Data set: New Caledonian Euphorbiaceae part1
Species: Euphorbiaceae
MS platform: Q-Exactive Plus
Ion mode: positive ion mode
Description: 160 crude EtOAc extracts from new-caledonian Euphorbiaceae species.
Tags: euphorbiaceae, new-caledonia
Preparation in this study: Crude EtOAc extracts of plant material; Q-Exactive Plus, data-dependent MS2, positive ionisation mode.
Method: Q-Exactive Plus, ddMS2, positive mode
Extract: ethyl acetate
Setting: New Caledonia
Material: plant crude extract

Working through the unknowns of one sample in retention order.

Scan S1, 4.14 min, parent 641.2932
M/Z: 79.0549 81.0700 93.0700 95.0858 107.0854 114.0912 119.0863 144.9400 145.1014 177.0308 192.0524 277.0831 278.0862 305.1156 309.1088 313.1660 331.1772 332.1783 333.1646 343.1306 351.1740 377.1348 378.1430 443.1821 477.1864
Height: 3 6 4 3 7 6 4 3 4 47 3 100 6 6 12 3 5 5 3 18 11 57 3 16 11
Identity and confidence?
Small ions: 107.0854 C8H11+, 81.0700 C6H9+.

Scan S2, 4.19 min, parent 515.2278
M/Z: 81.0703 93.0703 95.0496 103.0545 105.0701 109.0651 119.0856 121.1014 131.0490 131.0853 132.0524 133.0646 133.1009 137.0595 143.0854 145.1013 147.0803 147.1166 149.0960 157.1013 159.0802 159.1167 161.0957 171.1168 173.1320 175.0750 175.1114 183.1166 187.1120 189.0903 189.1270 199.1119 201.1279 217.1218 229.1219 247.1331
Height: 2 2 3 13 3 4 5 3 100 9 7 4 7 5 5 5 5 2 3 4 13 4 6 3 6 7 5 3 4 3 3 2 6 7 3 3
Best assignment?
Small ions: 131.0853 C10H11+, 103.0545 C8H7+.

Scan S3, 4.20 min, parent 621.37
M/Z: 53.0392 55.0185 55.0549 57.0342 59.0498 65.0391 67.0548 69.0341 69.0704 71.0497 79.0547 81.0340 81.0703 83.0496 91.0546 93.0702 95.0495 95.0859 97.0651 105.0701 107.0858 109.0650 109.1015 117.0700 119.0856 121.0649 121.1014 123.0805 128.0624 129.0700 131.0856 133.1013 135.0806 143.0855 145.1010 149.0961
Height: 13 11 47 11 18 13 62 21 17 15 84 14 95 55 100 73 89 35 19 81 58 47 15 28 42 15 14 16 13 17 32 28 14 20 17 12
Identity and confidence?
Small ions: 143.0855 C11H11+, 131.0856 C10H11+, 129.0700 C10H9+, 119.0856 C9H11+, 117.0700 C9H9+, 109.1015 C8H13+, 107.0858 C8H11+, 105.0701 C8H9+, 95.0859 C7H11+, 93.0702 C7H9+, 91.0546 C7H7+, 81.0703 C6H9+, 79.0547 C6H7+, 69.0704 C5H9+, 69.0341 C4H5O+, 67.0548 C5H7+, 65.0391 C5H5+, 59.0498 C3H7O+, 57.0342 C3H5O+, 55.0549 C4H7+, 55.0185 C3H3O+, 53.0392 C4H5+. Possible markers: 91.0546 (benzyl or tropylium).

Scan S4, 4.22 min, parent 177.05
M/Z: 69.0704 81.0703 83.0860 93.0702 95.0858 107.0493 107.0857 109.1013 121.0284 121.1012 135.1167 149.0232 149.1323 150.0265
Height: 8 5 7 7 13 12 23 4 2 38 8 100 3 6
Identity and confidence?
Unassigned.

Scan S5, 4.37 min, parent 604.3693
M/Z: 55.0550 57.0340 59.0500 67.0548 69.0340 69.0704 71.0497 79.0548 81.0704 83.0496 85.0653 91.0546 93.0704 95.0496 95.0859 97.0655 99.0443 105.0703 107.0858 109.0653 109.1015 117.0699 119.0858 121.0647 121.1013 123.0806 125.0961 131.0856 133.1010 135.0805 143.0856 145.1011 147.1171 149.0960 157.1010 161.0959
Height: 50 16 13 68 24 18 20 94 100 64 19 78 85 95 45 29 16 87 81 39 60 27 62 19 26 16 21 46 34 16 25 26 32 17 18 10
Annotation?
Small ions: 157.1010 C12H13+, 143.0856 C11H11+, 131.0856 C10H11+, 119.0858 C9H11+, 117.0699 C9H9+, 109.1015 C8H13+, 107.0858 C8H11+, 105.0703 C8H9+, 97.0655 C6H9O+, 95.0859 C7H11+, 93.0704 C7H9+, 91.0546 C7H7+, 81.0704 C6H9+, 79.0548 C6H7+, 71.0497 C4H7O+, 69.0704 C5H9+, 67.0548 C5H7+, 59.0500 C3H7O+, 57.0340 C3H5O+, 55.0550 C4H7+. Possible markers: 91.0546 (benzyl or tropylium).

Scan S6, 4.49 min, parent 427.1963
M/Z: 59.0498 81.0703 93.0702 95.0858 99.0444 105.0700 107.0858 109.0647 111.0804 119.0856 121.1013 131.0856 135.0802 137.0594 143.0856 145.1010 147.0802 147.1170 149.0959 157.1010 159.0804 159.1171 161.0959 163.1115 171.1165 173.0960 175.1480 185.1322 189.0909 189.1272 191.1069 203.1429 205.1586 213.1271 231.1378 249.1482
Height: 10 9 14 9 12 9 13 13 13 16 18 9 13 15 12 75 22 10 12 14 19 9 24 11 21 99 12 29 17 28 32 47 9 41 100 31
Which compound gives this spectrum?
Small ions: 157.1010 C12H13+, 143.0856 C11H11+, 131.0856 C10H11+, 119.0856 C9H11+, 107.0858 C8H11+, 105.0700 C8H9+, 95.0858 C7H11+, 93.0702 C7H9+, 81.0703 C6H9+, 59.0498 C3H7O+.

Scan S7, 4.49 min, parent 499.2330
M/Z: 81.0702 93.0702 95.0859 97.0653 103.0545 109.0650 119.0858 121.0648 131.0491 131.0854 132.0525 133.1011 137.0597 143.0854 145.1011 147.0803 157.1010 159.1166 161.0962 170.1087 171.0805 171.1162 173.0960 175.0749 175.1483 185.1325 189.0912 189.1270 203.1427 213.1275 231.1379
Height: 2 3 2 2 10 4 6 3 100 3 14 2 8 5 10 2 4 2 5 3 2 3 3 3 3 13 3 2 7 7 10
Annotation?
Small ions: 119.0858 C9H11+, 103.0545 C8H7+.

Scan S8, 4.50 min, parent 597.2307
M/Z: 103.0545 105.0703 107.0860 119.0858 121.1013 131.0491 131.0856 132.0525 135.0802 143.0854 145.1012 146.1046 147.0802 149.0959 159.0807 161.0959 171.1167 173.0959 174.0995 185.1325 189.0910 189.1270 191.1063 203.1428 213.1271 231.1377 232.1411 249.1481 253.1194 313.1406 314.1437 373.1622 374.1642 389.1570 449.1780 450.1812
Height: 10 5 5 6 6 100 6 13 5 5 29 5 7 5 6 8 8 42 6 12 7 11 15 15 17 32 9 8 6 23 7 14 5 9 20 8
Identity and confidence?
Small ions: 171.1167 C13H15+, 143.0854 C11H11+, 131.0856 C10H11+, 119.0858 C9H11+, 103.0545 C8H7+.

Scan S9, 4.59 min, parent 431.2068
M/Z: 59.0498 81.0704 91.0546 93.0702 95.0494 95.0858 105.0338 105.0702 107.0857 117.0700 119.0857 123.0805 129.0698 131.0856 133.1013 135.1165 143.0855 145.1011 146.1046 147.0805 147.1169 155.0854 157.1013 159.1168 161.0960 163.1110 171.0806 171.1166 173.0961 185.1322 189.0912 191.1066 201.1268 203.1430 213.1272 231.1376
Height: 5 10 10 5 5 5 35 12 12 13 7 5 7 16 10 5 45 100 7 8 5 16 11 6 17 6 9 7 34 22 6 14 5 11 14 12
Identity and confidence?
Small ions: 171.1166 C13H15+, 157.1013 C12H13+, 155.0854 C12H11+, 143.0855 C11H11+, 131.0856 C10H11+, 129.0698 C10H9+, 119.0857 C9H11+, 117.0700 C9H9+, 107.0857 C8H11+, 105.0702 C8H9+, 95.0858 C7H11+, 93.0702 C7H9+, 91.0546 C7H7+, 81.0704 C6H9+.

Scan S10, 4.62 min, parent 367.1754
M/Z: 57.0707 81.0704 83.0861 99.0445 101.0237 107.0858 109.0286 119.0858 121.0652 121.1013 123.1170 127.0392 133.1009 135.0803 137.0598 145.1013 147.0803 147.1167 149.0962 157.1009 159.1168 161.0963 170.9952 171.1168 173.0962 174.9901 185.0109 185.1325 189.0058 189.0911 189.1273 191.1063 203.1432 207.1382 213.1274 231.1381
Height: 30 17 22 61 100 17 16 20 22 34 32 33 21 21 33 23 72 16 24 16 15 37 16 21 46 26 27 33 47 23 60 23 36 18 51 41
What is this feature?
Small ions: 171.1168 C13H15+, 157.1009 C12H13+, 123.1170 C9H15+, 119.0858 C9H11+, 107.0858 C8H11+, 101.0237 C4H5O3+, 83.0861 C6H11+, 81.0704 C6H9+, 57.0707 C4H9+.

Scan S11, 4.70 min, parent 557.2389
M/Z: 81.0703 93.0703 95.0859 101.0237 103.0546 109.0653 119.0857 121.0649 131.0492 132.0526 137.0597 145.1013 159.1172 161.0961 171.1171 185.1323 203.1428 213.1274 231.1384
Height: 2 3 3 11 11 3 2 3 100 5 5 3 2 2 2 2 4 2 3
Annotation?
Small ions: 103.0546 C8H7+, 101.0237 C4H5O3+.

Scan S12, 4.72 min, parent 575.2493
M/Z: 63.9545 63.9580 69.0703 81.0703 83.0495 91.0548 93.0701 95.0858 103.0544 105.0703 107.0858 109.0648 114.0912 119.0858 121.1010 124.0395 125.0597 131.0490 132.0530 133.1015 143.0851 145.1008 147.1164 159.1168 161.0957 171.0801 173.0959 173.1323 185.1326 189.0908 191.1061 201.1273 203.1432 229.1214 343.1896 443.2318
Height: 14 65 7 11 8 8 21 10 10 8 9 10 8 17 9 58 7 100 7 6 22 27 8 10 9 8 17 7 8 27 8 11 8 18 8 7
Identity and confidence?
Small ions: 173.1323 C13H17+, 119.0858 C9H11+, 107.0858 C8H11+, 105.0703 C8H9+, 103.0544 C8H7+, 95.0858 C7H11+, 93.0701 C7H9+, 91.0548 C7H7+, 81.0703 C6H9+, 69.0703 C5H9+.

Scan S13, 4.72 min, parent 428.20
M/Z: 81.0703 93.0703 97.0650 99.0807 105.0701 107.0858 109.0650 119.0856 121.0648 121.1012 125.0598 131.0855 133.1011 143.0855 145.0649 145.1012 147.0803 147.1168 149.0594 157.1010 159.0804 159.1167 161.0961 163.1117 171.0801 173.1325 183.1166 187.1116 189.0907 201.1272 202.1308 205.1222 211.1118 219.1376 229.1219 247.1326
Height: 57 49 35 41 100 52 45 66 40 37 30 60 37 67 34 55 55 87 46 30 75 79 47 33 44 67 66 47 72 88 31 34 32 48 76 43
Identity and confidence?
Tentative composition C21H31O9+. What was isolated is the M+1 isotope of that ion.

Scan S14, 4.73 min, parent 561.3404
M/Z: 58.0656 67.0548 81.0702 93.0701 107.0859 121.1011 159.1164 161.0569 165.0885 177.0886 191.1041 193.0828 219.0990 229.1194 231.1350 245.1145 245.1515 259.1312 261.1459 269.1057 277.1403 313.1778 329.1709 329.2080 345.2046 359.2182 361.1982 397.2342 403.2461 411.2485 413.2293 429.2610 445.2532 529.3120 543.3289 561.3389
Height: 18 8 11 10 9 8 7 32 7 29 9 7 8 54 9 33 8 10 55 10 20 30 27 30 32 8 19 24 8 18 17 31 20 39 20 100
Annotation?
Small ions: 107.0859 C8H11+, 93.0701 C7H9+, 81.0702 C6H9+, 67.0548 C5H7+, 58.0656 C3H8N+.

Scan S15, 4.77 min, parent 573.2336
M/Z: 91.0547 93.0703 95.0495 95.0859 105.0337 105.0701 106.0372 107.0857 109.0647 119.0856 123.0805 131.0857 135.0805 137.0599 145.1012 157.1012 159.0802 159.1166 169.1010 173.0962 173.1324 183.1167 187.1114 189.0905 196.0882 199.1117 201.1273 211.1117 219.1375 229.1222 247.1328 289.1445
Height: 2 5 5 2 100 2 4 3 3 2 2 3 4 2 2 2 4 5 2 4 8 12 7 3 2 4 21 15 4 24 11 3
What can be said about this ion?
Small ions: 173.1324 C13H17+.

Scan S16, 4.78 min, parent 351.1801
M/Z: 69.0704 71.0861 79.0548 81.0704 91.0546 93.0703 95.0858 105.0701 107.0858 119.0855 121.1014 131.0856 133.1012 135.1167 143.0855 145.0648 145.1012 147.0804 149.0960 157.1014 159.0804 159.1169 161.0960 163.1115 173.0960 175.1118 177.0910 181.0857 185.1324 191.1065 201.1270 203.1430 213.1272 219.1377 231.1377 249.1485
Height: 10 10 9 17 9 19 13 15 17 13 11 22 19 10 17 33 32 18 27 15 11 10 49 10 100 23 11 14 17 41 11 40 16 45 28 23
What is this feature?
Small ions: 157.1014 C12H13+, 143.0855 C11H11+, 131.0856 C10H11+, 119.0855 C9H11+, 107.0858 C8H11+, 105.0701 C8H9+, 95.0858 C7H11+, 93.0703 C7H9+, 91.0546 C7H7+, 81.0704 C6H9+, 79.0548 C6H7+, 71.0861 C5H11+, 69.0704 C5H9+.
